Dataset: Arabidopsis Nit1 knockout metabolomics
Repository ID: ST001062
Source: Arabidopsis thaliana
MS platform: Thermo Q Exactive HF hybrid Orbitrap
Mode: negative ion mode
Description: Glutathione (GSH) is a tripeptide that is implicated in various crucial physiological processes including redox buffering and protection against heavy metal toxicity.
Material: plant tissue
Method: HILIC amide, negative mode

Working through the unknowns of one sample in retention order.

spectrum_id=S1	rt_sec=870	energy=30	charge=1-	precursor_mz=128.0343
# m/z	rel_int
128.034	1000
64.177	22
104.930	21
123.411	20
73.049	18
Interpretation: The ion is C5H6NO3-. A better scan would help confirm this.

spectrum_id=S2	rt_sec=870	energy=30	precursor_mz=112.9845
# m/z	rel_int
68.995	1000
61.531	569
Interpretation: The ion is C2F3O2-. A better scan would help confirm this. Estimated probability 0.93.
Peak formulas, by exact mass: 68.995: CF3- loss of CO2

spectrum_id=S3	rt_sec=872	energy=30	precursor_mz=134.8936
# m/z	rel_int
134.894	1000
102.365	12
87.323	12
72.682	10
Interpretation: Likely inorganic or metal-containing ion. A better scan would help confirm this. Estimated probability 0.72.

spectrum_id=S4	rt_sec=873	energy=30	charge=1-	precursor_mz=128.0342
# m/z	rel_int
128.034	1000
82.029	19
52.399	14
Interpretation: Tentative composition C5H6NO3-. A better scan would help confirm this. Estimated probability 0.82.
Peak formulas, by exact mass: 82.029: C4H4NO- loss of CH2O2; 128.034: C5H6NO3- (precursor)

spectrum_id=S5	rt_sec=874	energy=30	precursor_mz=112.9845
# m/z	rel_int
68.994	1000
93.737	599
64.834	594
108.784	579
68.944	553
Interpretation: The ion is C2F3O2-. A better scan would help confirm this. Some main peaks are unassigned, so the spectrum may be mixed.

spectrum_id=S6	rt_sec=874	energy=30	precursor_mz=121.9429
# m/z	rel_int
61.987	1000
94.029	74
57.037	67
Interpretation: Likely inorganic or metal-containing ion. A better scan would help confirm this. Estimated probability 0.75.

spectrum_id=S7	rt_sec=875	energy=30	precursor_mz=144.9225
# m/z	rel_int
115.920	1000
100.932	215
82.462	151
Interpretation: Likely inorganic or metal-containing ion. Estimated probability 0.80.

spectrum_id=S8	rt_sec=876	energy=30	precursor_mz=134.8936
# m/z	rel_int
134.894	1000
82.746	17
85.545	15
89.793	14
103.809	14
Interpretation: Likely inorganic or metal-containing ion. A better scan would help confirm this. Estimated probability 0.73.

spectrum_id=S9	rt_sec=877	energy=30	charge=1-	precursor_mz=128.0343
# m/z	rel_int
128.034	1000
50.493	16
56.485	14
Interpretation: Tentative composition C5H6NO3-. A better scan would help confirm this.

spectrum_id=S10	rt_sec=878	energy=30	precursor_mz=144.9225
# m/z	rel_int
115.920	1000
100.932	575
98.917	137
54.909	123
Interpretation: Likely inorganic or metal-containing ion. Estimated probability 0.65.

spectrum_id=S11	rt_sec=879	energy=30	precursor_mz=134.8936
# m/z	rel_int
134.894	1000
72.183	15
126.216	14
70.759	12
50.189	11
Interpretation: Likely inorganic or metal-containing ion. A better scan would help confirm this. Estimated probability 0.74.

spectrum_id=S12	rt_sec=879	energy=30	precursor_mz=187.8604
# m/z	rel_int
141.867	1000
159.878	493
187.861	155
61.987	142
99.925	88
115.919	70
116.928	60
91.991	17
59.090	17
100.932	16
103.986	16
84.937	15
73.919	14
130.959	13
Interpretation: Likely inorganic or metal-containing ion. Estimated probability 0.80.

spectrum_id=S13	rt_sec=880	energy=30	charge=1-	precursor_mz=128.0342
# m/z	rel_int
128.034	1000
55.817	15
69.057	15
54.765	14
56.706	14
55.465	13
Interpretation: Tentative composition C5H6NO3-. A better scan would help confirm this.

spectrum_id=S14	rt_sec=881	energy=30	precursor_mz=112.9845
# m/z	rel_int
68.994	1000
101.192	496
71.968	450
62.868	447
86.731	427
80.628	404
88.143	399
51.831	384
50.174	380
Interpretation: The ion is C2F3O2-. A better scan would help confirm this. Some main peaks are unassigned, so the spectrum may be mixed.

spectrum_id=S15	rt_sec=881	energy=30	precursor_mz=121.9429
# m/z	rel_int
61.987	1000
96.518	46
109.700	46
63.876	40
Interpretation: Likely inorganic or metal-containing ion. A better scan would help confirm this. Estimated probability 0.74.

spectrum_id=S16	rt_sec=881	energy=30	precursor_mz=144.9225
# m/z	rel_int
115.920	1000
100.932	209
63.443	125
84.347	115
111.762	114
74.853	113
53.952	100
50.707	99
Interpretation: Likely inorganic or metal-containing ion. A better scan would help confirm this. Estimated probability 0.76.

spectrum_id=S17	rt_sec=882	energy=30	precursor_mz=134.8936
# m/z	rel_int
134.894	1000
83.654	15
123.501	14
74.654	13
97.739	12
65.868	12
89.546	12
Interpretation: Likely inorganic or metal-containing ion. A better scan would help confirm this. Estimated probability 0.70.

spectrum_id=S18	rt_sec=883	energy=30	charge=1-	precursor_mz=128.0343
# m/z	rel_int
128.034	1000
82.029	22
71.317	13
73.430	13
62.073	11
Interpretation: The ion is C5H6NO3-. A better scan would help confirm this.

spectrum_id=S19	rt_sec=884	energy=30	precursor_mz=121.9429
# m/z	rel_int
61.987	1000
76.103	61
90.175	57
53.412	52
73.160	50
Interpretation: Likely inorganic or metal-containing ion. A better scan would help confirm this. Estimated probability 0.74.

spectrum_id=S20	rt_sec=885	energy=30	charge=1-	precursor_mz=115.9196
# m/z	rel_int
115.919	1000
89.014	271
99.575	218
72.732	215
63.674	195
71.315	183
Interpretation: Likely inorganic or metal-containing ion. A better scan would help confirm this. Estimated probability 0.78.

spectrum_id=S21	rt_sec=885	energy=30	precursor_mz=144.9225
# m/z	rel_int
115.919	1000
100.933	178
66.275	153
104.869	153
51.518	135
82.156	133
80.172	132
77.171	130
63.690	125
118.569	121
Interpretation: Likely inorganic or metal-containing ion. A better scan would help confirm this. Estimated probability 0.75.

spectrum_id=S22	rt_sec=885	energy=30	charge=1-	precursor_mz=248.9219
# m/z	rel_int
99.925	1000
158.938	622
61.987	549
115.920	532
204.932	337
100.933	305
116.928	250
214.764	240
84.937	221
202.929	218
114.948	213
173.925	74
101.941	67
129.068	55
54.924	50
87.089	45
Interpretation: Likely inorganic or metal-containing ion. Estimated probability 0.80.

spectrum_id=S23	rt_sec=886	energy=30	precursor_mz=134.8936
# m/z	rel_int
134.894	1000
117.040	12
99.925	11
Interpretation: Likely inorganic or metal-containing ion. A better scan would help confirm this. Estimated probability 0.73.

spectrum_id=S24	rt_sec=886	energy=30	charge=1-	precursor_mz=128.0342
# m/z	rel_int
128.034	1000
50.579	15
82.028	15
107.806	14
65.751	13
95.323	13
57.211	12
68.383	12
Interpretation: The ion is C5H6NO3-. A better scan would help confirm this.

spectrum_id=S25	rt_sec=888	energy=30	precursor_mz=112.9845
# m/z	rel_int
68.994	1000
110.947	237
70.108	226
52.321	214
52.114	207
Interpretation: The ion is C2F3O2-. A better scan would help confirm this. Estimated probability 0.97.
Peak formulas, by exact mass: 68.994: CF3- loss of CO2
